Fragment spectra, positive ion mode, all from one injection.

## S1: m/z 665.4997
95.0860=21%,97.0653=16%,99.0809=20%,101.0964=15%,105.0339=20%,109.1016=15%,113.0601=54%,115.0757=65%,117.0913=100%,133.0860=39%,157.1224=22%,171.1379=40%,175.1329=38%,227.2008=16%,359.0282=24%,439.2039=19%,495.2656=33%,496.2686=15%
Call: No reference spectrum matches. No confident formula. Small ions: 117.0913 C6H13O2+, 115.0757 C6H11O2+, 113.0601 C6H9O2+, 109.1016 C8H13+, 101.0964 C6H13O+, 99.0809 C6H11O+, 97.0653 C6H9O+, 95.0860 C7H11+. Retention time: 1876 s.

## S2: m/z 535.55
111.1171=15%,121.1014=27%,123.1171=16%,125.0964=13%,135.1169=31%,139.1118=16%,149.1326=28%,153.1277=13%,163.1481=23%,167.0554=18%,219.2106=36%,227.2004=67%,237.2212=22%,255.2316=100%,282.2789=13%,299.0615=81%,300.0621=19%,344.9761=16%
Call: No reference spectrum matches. No confident formula. Small ions: 163.1481 C12H19+, 149.1326 C11H17+, 135.1169 C10H15+, 125.0964 C8H13O+, 123.1171 C9H15+, 121.1014 C9H13+, 111.1171 C8H15+. Retention time: 1876 s.

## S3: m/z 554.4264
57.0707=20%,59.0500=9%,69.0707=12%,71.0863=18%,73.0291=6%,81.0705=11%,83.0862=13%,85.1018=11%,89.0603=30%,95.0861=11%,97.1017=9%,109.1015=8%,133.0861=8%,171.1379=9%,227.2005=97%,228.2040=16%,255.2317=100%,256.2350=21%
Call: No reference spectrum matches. No confident formula. Small ions: 109.1015 C8H13+, 97.1017 C7H13+, 95.0861 C7H11+, 89.0603 C4H9O2+, 85.1018 C6H13+, 83.0862 C6H11+, 81.0705 C6H9+, 73.0291 C3H5O2+, 71.0863 C5H11+, 69.0707 C5H9+, 59.0500 C3H7O+, 57.0707 C4H9+. Commonly read as 89.0603 (polyethylene glycol unit), though other structures fit. Retention time: 1876 s.

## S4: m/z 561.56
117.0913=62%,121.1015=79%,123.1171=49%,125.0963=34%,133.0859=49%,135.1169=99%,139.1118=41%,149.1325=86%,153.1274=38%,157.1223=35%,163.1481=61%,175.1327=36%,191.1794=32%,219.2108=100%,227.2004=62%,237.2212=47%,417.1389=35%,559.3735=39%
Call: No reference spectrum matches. No confident formula. Small ions: 163.1481 C12H19+, 149.1325 C11H17+, 135.1169 C10H15+, 123.1171 C9H15+, 121.1015 C9H13+, 117.0913 C6H13O2+. Retention time: 1876 s.

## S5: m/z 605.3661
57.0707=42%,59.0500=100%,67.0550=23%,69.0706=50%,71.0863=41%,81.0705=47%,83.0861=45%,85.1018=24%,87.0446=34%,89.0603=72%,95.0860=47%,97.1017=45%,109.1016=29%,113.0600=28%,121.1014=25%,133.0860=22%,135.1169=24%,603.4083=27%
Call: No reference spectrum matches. No confident formula. Small ions: 135.1169 C10H15+, 121.1014 C9H13+, 113.0600 C6H9O2+, 109.1016 C8H13+, 97.1017 C7H13+, 95.0860 C7H11+, 89.0603 C4H9O2+, 87.0446 C4H7O2+, 85.1018 C6H13+, 83.0861 C6H11+, 81.0705 C6H9+, 71.0863 C5H11+, 69.0706 C5H9+, 67.0550 C5H7+, 59.0500 C3H7O+, 57.0707 C4H9+. Commonly read as 89.0603 (polyethylene glycol unit), though other structures fit. Retention time: 1876 s.

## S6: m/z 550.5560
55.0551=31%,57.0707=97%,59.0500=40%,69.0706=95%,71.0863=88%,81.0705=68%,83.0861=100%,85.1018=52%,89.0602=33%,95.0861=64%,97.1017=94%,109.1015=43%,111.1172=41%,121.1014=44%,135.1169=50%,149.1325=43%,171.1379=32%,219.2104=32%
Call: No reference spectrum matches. No confident formula. Small ions: 149.1325 C11H17+, 135.1169 C10H15+, 121.1014 C9H13+, 111.1172 C8H15+, 109.1015 C8H13+, 97.1017 C7H13+, 95.0861 C7H11+, 89.0602 C4H9O2+, 85.1018 C6H13+, 83.0861 C6H11+, 81.0705 C6H9+, 71.0863 C5H11+, 69.0706 C5H9+, 59.0500 C3H7O+, 57.0707 C4H9+, 55.0551 C4H7+. Commonly read as 89.0602 (polyethylene glycol unit), though other structures fit. Retention time: 1877 s.

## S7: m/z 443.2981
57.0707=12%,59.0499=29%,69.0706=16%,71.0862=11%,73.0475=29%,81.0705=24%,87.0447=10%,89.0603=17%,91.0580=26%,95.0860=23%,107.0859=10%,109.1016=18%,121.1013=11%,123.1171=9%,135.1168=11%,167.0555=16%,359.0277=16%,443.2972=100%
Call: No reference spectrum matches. No confident formula. Small ions: 135.1168 C10H15+, 123.1171 C9H15+, 121.1013 C9H13+, 109.1016 C8H13+, 107.0859 C8H11+, 95.0860 C7H11+, 89.0603 C4H9O2+, 87.0447 C4H7O2+, 81.0705 C6H9+, 71.0862 C5H11+, 69.0706 C5H9+, 59.0499 C3H7O+, 57.0707 C4H9+. Commonly read as 89.0603 (polyethylene glycol unit), though other structures fit. Retention time: 1877 s.

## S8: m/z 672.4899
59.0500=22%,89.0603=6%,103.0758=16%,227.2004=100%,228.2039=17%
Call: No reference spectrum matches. No confident formula. Small ions: 103.0758 C5H11O2+, 89.0603 C4H9O2+, 59.0500 C3H7O+. Retention time: 1878 s.

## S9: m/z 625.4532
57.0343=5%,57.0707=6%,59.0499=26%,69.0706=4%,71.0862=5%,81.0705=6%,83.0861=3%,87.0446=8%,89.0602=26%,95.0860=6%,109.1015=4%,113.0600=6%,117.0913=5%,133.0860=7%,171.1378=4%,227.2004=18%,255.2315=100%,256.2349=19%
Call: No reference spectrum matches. No confident formula. Small ions: 113.0600 C6H9O2+, 95.0860 C7H11+, 89.0602 C4H9O2+, 87.0446 C4H7O2+, 81.0705 C6H9+, 59.0499 C3H7O+, 57.0707 C4H9+, 57.0343 C3H5O+. Commonly read as 89.0602 (polyethylene glycol unit), though other structures fit. Retention time: 1878 s.

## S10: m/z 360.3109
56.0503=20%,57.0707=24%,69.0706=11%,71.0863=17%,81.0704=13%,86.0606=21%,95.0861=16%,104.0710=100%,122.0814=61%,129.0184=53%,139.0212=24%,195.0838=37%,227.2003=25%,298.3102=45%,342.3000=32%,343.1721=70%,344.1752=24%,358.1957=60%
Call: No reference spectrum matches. No confident formula. Small ions: 122.0814 C4H12NO3+, 104.0710 C4H10NO2+, 95.0861 C7H11+, 86.0606 C4H8NO+, 81.0704 C6H9+, 71.0863 C5H11+, 69.0706 C5H9+, 57.0707 C4H9+, 56.0503 C3H6N+. Retention time: 1878 s.

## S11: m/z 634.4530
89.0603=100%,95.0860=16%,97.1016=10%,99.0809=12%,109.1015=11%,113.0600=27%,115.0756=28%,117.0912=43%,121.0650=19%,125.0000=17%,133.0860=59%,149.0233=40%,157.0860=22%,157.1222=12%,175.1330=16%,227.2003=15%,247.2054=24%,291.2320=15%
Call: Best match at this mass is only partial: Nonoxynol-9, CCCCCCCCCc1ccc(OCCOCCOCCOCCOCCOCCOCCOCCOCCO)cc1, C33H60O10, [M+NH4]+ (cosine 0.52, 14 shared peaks). No confident formula. Small ions: 121.0650 C8H9O+, 117.0912 C6H13O2+, 115.0756 C6H11O2+, 113.0600 C6H9O2+, 109.1015 C8H13+, 99.0809 C6H11O+, 97.1016 C7H13+, 95.0860 C7H11+, 89.0603 C4H9O2+. Commonly read as 89.0603 (polyethylene glycol unit), though other structures fit. Retention time: 1880 s.

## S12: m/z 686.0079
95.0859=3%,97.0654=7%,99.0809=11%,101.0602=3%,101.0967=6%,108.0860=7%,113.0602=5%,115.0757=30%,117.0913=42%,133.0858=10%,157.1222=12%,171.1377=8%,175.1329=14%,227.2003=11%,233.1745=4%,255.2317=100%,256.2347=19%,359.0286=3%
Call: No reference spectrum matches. No confident formula. Small ions: 117.0913 C6H13O2+, 115.0757 C6H11O2+, 113.0602 C6H9O2+, 101.0967 C6H13O+, 99.0809 C6H11O+, 97.0654 C6H9O+. Retention time: 1880 s.

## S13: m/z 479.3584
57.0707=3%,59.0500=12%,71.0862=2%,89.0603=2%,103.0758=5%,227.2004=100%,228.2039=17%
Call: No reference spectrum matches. No confident formula. Small ions: 103.0758 C5H11O2+, 59.0500 C3H7O+. Retention time: 1880 s.

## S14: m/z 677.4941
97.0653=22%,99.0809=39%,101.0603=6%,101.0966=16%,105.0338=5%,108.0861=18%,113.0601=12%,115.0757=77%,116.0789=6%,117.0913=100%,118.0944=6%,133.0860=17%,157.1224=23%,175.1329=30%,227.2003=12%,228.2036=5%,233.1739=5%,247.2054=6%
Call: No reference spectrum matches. No confident formula. Small ions: 117.0913 C6H13O2+, 115.0757 C6H11O2+, 113.0601 C6H9O2+, 101.0966 C6H13O+, 101.0603 C5H9O2+, 99.0809 C6H11O+, 97.0653 C6H9O+. Retention time: 1880 s.

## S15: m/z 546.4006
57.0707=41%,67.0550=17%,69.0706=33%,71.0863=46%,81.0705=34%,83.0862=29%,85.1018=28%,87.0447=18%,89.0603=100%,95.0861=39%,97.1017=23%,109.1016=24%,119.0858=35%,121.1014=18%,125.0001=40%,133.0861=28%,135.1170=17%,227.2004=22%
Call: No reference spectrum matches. No confident formula. Small ions: 135.1170 C10H15+, 121.1014 C9H13+, 119.0858 C9H11+, 109.1016 C8H13+, 97.1017 C7H13+, 95.0861 C7H11+, 89.0603 C4H9O2+, 87.0447 C4H7O2+, 85.1018 C6H13+, 83.0862 C6H11+, 81.0705 C6H9+, 71.0863 C5H11+, 69.0706 C5H9+, 67.0550 C5H7+, 57.0707 C4H9+. Commonly read as 89.0603 (polyethylene glycol unit), though other structures fit. Retention time: 1880 s.

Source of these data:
Organism or sample type: Theonella swinhoei
Acquired on: Q Exactive
Preparation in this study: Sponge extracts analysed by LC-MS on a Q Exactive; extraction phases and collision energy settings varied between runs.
Dataset: Theonella swinhoei (white chemotype)
